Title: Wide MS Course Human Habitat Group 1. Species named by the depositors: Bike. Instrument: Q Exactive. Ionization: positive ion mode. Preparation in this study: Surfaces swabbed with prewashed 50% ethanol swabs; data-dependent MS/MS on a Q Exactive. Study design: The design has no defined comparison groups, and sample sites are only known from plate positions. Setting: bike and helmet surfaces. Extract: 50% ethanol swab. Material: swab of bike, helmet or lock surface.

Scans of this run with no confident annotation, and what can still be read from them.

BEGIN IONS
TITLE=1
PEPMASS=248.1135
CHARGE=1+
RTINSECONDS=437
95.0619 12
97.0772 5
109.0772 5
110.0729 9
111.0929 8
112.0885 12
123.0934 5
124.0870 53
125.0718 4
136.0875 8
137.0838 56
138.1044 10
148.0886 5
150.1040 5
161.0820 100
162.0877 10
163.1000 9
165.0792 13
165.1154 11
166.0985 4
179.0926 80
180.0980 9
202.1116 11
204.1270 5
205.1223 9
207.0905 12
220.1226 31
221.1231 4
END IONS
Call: Ion formula probably C11H14N5O2+.
Assigned peaks: 124.0870: C6H10N3+; 125.0718: C6H9N2O+; 136.0875: C7H10N3+; 137.0838: C8H11NO+•; 161.0820: C8H9N4+; 165.0792: C9H11NO2+•; 179.0926: C8H11N4O+

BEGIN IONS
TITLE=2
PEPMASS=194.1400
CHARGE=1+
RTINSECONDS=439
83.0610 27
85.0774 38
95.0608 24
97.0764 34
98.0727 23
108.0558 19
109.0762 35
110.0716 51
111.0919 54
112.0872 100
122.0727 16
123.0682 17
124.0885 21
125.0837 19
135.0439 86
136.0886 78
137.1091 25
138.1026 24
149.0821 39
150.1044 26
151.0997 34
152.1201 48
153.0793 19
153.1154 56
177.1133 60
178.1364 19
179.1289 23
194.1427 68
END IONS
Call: Composition C9H16N5+; not identified further.

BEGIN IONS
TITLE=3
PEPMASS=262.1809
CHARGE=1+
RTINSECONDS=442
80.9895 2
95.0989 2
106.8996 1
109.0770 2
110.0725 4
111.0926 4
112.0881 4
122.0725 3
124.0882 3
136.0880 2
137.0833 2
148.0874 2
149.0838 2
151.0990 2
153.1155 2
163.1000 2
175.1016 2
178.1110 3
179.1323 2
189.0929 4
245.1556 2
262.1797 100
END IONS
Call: Ion formula probably C16H24NO2+. This scan alone may not settle the call.
Assigned peaks: 122.0725: C8H10O+•; 136.0880: C9H12O+•; 137.0833: C8H11NO+•; 148.0874: C10H12O+•; 149.0838: C9H11NO+•; 151.0990: C9H13NO+•; 163.1000: C10H13NO+•; 262.1797: precursor

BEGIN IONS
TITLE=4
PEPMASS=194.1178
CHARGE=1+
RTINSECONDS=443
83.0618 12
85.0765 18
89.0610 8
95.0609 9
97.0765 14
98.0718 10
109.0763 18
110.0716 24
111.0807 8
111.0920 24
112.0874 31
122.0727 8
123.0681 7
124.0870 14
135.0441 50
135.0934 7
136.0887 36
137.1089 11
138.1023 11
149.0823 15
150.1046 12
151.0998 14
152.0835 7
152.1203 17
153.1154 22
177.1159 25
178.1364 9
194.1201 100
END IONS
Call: Mass differences fit C3H9N to 135.0441. Small ions: 149.0823 C7H9N4+, 138.1023 C7H12N3+, 124.0870 C6H10N3+, 111.0807 C7H11O+, 85.0765 C4H9N2+.

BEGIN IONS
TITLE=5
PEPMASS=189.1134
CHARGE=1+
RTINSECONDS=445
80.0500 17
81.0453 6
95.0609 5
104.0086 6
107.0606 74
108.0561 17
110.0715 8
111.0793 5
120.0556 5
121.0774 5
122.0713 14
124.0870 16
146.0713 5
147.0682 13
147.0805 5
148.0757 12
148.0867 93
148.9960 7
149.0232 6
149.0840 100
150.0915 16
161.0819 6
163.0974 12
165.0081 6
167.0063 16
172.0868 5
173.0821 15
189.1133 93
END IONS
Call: Ion formula probably C10H13N4+.
Assigned peaks: 80.0500: C5H6N+; 81.0453: C4H5N2+; 95.0609: C5H7N2+; 107.0606: C6H7N2+; 108.0561: C5H6N3+; 110.0715: C5H8N3+; 120.0556: C6H6N3+; 122.0713: C6H8N3+; 124.0870: C6H10N3+; 146.0713: C8H8N3+; 148.0867: C8H10N3+; 161.0819: C8H9N4+; 163.0974: C8H11N4+; 172.0868: C10H10N3+; 173.0821: C9H9N4+; 189.1133: precursor

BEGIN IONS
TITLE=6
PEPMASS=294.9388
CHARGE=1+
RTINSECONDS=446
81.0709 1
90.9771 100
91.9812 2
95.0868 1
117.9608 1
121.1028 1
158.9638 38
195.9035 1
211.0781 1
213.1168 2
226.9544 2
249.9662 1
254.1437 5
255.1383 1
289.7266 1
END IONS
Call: Likely inorganic or metal-containing ion.

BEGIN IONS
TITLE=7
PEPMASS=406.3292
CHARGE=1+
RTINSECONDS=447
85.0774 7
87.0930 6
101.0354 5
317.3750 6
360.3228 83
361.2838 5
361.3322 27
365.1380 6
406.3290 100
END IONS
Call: Ion formula probably C23H45NNaO3+. This scan alone may not settle the call.
Candidates for C23H45NO3 [M+Na]+, with the chance of each: 11-(dodecanoylamino)undecanoic acid, CCCCCCCCCCCC(=O)NCCCCCCCCCCC(=O)O (10%); Serinolamide A, CCCCCCCCCCCCCC=CCCC(=O)N(C)C(CO)COC (3%); something else (87%)
Assigned peaks: 360.3228: C22H43NNaO+; 406.3290: precursor

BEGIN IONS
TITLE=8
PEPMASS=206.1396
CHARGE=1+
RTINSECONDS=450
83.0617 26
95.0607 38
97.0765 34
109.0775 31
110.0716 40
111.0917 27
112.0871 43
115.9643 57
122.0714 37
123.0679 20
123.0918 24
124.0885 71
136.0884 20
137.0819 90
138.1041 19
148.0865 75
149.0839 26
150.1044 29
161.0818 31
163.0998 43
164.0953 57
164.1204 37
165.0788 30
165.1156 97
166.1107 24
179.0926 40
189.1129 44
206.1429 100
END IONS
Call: Mass differences fit NH3 to 189.1129, C2H7N to 161.0818. Small ions: 148.0865 C8H10N3+, 137.0819 C6H9N4+, 122.0714 C6H8N3+, 112.0871 C5H10N3+, 111.0917 C6H11N2+, 97.0765 C5H9N2+, 95.0607 C5H7N2+.

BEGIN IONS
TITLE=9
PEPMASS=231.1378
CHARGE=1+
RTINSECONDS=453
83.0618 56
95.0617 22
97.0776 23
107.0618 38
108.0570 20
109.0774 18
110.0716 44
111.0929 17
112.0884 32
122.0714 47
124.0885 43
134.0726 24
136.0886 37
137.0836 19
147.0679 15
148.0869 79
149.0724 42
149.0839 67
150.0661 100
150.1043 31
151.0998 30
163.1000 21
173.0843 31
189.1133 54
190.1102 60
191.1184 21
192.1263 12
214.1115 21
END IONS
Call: Mass differences fit NH3 to 214.1115.

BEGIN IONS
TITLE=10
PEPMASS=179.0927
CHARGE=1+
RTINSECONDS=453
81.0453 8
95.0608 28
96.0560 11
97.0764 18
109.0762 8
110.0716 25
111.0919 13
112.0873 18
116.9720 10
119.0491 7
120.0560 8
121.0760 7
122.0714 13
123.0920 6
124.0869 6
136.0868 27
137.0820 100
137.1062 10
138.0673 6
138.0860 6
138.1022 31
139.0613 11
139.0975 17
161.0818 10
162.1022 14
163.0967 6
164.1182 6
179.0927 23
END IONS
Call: Likely formula C8H10N4O ([M+H]+, ion C8H11N4O+).
Assigned peaks: 81.0453: C4H5N2+; 95.0608: C5H7N2+; 96.0560: C4H6N3+; 97.0764: C5H9N2+; 109.0762: C6H9N2+; 110.0716: C5H8N3+; 111.0919: C6H11N2+; 112.0873: C5H10N3+; 120.0560: C6H6N3+; 121.0760: C7H9N2+; 122.0714: C6H8N3+; 124.0869: C6H10N3+; 136.0868: C7H10N3+; 137.0820: C6H9N4+; 139.0613: C5H7N4O+; 161.0818: C8H9N4+; 179.0927: precursor

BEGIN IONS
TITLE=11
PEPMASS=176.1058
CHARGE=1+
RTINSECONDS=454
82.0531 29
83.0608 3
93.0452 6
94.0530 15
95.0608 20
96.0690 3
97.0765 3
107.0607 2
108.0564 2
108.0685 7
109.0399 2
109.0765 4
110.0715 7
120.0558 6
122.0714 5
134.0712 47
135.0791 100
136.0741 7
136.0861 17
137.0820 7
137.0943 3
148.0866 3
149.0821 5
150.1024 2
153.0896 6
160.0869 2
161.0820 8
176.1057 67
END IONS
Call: Small ions: 161.0820 C8H9N4+, 137.0820 C6H9N4+, 134.0712 C7H8N3+, 120.0558 C6H6N3+, 110.0715 C5H8N3+.

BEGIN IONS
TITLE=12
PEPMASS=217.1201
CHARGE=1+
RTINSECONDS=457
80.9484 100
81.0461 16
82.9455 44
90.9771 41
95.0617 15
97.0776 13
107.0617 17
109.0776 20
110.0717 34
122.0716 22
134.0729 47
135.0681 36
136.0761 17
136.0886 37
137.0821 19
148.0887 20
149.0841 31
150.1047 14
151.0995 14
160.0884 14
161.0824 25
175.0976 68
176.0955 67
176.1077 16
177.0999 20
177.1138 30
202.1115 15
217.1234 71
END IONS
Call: Small ions: 137.0821 C6H9N4+.

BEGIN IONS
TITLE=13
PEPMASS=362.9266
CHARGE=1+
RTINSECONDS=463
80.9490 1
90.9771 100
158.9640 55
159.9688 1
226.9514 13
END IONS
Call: Likely salt cluster ion: C5H5O10Na6+.

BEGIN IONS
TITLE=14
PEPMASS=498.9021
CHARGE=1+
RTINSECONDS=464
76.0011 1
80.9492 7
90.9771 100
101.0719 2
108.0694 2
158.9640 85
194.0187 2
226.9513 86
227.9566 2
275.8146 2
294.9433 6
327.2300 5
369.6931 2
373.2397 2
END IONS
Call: Likely salt cluster ion: C7H3O10F6Na6+.

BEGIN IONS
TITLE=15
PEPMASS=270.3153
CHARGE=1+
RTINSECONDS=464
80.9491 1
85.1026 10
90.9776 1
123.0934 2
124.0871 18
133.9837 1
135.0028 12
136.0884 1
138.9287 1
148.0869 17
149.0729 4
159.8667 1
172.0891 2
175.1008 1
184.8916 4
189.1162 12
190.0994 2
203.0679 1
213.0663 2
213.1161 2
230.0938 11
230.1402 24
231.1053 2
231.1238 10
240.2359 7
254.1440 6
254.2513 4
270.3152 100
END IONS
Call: Ion formula probably C18H40N+.

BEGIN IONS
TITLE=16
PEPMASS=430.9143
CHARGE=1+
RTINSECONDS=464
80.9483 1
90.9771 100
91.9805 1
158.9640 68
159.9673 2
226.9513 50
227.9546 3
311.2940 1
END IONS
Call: Likely salt cluster ion: C6H6O12Na7+.

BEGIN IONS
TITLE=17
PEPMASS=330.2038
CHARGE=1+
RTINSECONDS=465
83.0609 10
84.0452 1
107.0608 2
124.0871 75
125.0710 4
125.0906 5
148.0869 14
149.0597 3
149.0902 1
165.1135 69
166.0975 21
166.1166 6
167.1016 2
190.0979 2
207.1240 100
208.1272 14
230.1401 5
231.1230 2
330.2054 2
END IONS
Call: Small ions: 166.0975 C8H12N3O+, 165.1135 C8H13N4+, 124.0871 C6H10N3+, 83.0609 C4H7N2+.

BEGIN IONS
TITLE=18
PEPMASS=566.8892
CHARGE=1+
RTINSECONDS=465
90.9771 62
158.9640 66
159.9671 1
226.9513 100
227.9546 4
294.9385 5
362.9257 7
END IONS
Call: Likely inorganic or metal-containing ion.

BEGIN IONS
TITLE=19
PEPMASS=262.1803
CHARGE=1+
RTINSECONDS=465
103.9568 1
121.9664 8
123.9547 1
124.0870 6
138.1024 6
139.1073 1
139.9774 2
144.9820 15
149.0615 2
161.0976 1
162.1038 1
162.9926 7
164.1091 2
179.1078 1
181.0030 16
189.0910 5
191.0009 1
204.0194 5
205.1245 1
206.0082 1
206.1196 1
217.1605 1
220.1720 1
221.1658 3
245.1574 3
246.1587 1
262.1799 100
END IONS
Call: Ion formula probably C16H24NO2+. This scan alone may not settle the call.
